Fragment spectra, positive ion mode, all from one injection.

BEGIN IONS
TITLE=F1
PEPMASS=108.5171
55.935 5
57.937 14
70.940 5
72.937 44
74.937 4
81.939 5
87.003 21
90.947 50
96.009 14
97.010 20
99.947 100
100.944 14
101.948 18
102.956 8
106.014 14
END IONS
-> Reads as inorganic or metal-containing ion. This scan alone may not settle the call. RT = 12.4 min

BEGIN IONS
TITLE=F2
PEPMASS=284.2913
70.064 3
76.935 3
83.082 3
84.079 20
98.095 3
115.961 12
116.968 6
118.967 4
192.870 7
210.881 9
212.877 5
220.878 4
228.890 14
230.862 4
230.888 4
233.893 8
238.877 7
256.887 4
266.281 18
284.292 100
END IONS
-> Precursor loses H2O to 266.281. Low-mass fragments fit 84.079 C5H10N+, 70.064 C4H8N+. Commonly read as 84.079 (lysine or pipecolate immonium), though other structures fit. No formula scored well. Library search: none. RT = 9.7 min

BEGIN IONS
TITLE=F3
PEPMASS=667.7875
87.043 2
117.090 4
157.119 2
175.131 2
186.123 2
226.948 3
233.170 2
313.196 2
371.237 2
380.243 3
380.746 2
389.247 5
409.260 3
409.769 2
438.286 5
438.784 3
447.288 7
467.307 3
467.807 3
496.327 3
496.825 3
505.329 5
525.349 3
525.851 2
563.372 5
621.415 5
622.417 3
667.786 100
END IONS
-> Reads as inorganic or metal-containing ion. This scan alone may not settle the call. RT = 11.7 min

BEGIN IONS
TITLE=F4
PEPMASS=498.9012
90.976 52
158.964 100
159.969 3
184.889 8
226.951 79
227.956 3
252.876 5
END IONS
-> Probably not a sample metabolite as such: salt cluster ion, C7H3O10F6Na6+. RT = 12.3 min

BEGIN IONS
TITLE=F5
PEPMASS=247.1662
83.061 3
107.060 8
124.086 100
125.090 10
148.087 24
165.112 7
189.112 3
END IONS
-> Ion formula probably C12H19N6+. RT = 12.3 min.
Assigned peaks: 165.112 = C8H13N4+ | 148.087 = C8H10N3+ | 124.086 = C6H10N3+ | 107.060 = C6H7N2+

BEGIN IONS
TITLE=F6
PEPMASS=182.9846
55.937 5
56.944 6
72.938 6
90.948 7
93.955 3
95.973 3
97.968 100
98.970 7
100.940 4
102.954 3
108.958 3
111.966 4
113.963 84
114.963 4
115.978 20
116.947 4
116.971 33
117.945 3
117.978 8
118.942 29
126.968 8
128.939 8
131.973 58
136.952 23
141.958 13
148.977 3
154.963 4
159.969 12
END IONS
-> Reads as inorganic or metal-containing ion. RT = 12.4 min

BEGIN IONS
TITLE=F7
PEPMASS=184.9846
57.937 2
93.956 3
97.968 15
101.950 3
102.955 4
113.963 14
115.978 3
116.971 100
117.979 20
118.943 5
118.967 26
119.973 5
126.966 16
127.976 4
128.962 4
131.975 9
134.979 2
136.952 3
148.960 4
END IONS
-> Reads as inorganic or metal-containing ion. RT = 12.4 min

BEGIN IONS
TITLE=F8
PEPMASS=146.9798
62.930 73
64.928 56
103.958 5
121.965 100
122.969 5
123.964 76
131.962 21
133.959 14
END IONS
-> Reads as inorganic or metal-containing ion. RT = 12.3 min

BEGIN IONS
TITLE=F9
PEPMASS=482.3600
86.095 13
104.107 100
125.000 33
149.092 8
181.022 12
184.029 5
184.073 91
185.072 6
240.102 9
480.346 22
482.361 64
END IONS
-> Likely the lipid LPC O-16:0 (C24H52NO6P, [M+H]+). RT = 7.2 min.
Assigned peaks: 482.361 = C24H53NO6P+ precursor | 184.073 = C5H15NO4P+ | 125.000 = C2H6O4P+ | 104.107 = C5H14NO+ | 86.095 = C5H12N+

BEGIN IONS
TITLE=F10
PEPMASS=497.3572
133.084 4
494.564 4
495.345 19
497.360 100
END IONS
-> Ion formula probably C30H50NaO4+. This scan alone may not settle the call. RT = 8.6 min

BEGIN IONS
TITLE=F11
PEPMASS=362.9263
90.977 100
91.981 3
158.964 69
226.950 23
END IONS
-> Reads as inorganic or metal-containing ion. RT = 12.3 min

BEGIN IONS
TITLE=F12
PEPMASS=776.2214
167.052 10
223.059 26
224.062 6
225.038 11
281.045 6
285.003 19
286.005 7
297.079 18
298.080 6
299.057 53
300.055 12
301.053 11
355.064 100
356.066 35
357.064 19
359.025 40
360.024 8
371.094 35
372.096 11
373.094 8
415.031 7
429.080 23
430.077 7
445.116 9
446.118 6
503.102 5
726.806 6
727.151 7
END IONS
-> Reads as siloxane background ion. RT = 10.4 min

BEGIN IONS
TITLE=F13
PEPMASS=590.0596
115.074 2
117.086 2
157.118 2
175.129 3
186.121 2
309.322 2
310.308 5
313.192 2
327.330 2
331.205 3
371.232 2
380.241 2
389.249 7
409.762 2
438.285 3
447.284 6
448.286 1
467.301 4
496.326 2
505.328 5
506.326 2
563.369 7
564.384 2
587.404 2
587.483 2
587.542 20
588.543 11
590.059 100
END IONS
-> Reads as inorganic or metal-containing ion. This scan alone may not settle the call. RT = 10.7 min

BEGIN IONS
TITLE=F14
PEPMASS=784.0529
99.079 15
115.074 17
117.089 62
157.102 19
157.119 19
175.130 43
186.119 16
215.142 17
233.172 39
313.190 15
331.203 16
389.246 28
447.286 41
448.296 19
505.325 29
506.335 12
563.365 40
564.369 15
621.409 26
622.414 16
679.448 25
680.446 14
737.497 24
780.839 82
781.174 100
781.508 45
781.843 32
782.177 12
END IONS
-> Low-mass fragments fit 157.102 C12H13+. No formula scored well. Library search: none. RT = 10.0 min

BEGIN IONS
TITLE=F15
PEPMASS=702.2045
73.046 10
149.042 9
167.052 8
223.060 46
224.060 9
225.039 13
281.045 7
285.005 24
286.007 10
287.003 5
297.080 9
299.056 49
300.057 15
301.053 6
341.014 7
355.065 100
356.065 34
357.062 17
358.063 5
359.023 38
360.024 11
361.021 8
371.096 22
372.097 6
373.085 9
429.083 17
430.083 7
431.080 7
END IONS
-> Reads as siloxane background ion. RT = 9.9 min

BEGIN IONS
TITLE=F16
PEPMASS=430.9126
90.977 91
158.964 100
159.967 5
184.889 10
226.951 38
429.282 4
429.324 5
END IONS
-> Probably not a sample metabolite as such: salt cluster ion, C6H6O12Na7+. RT = 12.2 min

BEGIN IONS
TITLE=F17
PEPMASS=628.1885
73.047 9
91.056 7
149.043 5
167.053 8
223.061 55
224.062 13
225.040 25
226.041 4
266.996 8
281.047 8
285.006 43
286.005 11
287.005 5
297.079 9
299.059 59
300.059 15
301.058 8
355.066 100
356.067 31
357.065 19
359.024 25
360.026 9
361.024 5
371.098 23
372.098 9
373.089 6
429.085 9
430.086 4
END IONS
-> Reads as siloxane background ion. RT = 9.4 min

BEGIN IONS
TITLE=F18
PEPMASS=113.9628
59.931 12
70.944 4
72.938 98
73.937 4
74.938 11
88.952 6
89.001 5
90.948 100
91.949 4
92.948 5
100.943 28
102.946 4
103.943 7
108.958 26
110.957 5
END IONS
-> Reads as inorganic or metal-containing ion. RT = 12.4 min

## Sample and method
Organism: Rattus norvegicus
Acquired on: impact
Study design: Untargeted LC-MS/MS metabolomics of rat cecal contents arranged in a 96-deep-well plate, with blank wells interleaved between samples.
Preparation in this study: Cecal contents weighed and extracted with added solvent in deep-well plate; C18 reversed-phase UHPLC, Bruker maXis Impact, positive mode LC-MS/MS.
Sample metadata: material: cecal content; method: C18 reversed-phase UHPLC, positive mode, Bruker maXis Impact
